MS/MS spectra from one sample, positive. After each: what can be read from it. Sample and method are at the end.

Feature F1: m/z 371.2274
87.0447 5 C4H7O2+
89.0603 100 C4H9O2+
133.0861 58 C6H13O3+
173.0969 2
177.1123 10 C8H17O4+
201.0905 3
261.1129 3
271.0965 2
289.1069 3
307.1168 4
335.1120 4
336.1120 3
353.1196 3
354.1206 3
Best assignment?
[M+H]+ of C16H34O9; best candidate, uncertain: Octaethylene glycol, OCCOCCOCCOCCOCCOCCOCCOCCO. Observed at 222 s.
Ranked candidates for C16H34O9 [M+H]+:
- Octaethylene glycol, OCCOCCOCCOCCOCCOCCOCCOCCO (0.65)
- none of these (0.35)

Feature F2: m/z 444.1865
273.1127 39
317.1023 50 C17H17O6+
327.1228 45 C19H19O5+
345.0964 58
345.1339 77 C19H21O6+
363.1072 92 C18H19O8+
363.1442 61 C19H23O7+
373.1285 61 C20H21O7+
381.1145 64
391.1008 78
391.1401 87 C20H23O8+
409.1050 100
409.1519 60 C20H25O9+
427.1147 39
Identity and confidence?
Likely formula C20H26O10 ([M+NH4]+, ion C20H30NO10+). Observed at 220 s.

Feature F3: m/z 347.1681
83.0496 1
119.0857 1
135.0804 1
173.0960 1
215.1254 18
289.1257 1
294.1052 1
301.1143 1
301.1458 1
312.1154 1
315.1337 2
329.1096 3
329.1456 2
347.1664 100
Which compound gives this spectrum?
Mass differences fit C5H8O4 to 215.1254. Low-mass fragments fit 119.0857 C9H11+, 83.0496 C5H7O+. Formula: undetermined. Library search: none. Observed at 221 s.

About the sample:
Source given for the study: environmental samples
Acquired on: Q Exactive
Preparation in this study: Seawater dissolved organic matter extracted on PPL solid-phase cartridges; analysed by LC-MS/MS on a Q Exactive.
Run details: setting: coastal survey (SMART); extract: PPL solid phase extraction; material: seawater dissolved organic matter (PPL extract)
Title: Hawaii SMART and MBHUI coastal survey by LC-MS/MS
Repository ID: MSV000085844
